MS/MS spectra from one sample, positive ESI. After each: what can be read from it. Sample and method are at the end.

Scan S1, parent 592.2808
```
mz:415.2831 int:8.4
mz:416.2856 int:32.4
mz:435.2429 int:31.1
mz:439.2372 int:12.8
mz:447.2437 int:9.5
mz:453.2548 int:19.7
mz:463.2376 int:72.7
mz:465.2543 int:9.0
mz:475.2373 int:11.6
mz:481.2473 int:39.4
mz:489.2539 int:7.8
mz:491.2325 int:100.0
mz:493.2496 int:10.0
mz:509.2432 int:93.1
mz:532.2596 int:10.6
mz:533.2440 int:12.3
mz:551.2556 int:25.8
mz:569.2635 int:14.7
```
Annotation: Neutral losses: C2H4O2 to 532.2596, C5H7NO3 to 463.2376. Tentative formulas, best first: C27H48NO9P2+ (96% of fragment height). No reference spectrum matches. CE 25.

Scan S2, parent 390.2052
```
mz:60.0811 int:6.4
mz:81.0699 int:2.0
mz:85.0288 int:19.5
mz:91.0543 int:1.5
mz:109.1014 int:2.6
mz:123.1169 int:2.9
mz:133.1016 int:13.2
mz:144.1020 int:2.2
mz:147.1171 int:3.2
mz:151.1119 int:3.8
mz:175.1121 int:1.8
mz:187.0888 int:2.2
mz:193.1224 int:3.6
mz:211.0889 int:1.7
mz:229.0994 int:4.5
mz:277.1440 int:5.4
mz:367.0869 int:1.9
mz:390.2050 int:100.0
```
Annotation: Small ions: 151.1119 C10H15O+, 147.1171 C11H15+, 144.1020 C7H14NO2+, 133.1016 C10H13+, 123.1169 C9H15+, 109.1014 C8H13+, 91.0543 C7H7+, 85.0288 C4H5O2+, 81.0699 C6H9+, 60.0811 C3H10N+. Commonly read as 85.0288 (the acylcarnitine marker), though other structures fit. No confident formula. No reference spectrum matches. CE 25.

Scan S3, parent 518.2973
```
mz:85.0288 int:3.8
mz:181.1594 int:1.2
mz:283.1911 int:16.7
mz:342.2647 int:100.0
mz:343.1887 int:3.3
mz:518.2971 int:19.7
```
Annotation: Neutral losses: C6H8O6 to 342.2647. Tentative formulas, best first: C25H44NO10+ (90% of fragment height). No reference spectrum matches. CE 25.

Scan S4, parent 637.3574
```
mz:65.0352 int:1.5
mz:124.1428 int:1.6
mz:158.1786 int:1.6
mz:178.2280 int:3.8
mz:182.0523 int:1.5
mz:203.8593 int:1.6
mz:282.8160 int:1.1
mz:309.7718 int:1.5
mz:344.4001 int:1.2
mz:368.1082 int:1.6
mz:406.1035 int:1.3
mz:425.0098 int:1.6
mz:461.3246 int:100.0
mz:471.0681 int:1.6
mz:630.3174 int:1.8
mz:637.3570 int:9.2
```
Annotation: Likely formula C32H54O11 ([M+Na]+, ion C32H54NaO11+). Class: Steroids and steroid derivatives. Another ion of the same compound would help confirm this. CE 25.
Assigned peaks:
  461.3246 C26H46NaO5+
  637.3570 precursor

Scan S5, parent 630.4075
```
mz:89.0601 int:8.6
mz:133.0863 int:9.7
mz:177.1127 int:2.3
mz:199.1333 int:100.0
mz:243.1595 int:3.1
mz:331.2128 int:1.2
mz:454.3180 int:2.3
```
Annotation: Best ion formula, uncertain: C29H60NO13+. CE 25.
Assigned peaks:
  89.0601 C4H9O2+
  133.0863 C6H13O3+
  199.1333 C11H19O3+

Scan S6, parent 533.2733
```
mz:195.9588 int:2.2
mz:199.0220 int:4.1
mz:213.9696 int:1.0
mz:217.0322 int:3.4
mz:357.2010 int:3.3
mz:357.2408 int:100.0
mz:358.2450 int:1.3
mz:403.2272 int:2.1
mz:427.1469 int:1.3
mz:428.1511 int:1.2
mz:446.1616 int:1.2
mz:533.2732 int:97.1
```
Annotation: Likely formula C27H42O9 ([M+Na]+, ion C27H42NaO9+). Class: Steroids and steroid derivatives. CE 25.
Assigned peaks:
  199.0220 C6H8NaO6+
  357.2408 C21H34NaO3+
  533.2732 precursor
Possible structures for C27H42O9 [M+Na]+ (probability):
  17alpha-hydroxypregnanolone glucuronide, CC(=O)C1(O)CCC2C3CCC4CC(OC5OC(C(=O)O)C(O)C(O)C5O)CCC4(C)C3CCC21C 8%
  CC12CCC(O)CC1CCC1C2CCC2(C)C(C(=O)COC3OC(C(=O)O)C(O)C(O)C3O)CCC12 6%
  other 86%

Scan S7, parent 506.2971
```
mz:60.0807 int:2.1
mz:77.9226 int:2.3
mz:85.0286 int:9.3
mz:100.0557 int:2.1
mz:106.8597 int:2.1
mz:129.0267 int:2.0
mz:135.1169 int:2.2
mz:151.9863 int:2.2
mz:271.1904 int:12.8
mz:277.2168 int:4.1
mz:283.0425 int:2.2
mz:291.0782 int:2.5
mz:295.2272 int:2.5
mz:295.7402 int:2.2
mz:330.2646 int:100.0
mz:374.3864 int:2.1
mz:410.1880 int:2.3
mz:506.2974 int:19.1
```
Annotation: Neutral losses: C6H8O6 to 330.2646. Small ions: 85.0286 C4H5O2+. Tentative formulas, best first: C24H44NO10+ (55% of fragment height). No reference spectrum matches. CE 25.

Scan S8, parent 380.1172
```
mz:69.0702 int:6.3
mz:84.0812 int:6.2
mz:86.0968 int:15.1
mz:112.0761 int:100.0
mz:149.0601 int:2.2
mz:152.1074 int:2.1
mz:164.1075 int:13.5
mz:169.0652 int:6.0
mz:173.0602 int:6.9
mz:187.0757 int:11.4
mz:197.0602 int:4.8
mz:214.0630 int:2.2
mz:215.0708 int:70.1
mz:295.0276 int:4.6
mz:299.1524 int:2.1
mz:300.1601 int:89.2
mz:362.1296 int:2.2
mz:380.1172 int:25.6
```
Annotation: Likely formula C18H21NO6S ([M+H]+, ion C18H22NO6S+). CE 25.
Assigned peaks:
  69.0702 C5H9+
  84.0812 C5H10N+
  86.0968 C5H12N+
  112.0761 C6H10NO+
  164.1075 C10H14NO+
  169.0652 C12H9O+
  173.0602 C11H9O2+
  187.0757 C12H11O2+
  197.0602 C13H9O2+
  215.0708 C13H11O3+
  295.0276 C13H11O6S+ (C5H11N lost)
  300.1601 C18H22NO3+ (SO3 lost)
  380.1172 precursor
Possible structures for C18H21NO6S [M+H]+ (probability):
  O=C(C=CC=CC=Cc1ccc(OS(=O)(=O)O)c(O)c1)N1CCCCC1 (in silico) 5%
  O=C(C=CC=CC=Cc1ccc(O)c(OS(=O)(=O)O)c1)N1CCCCC1 (in silico) 5%
  other 90%

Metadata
Study organism: Homo sapiens
Study: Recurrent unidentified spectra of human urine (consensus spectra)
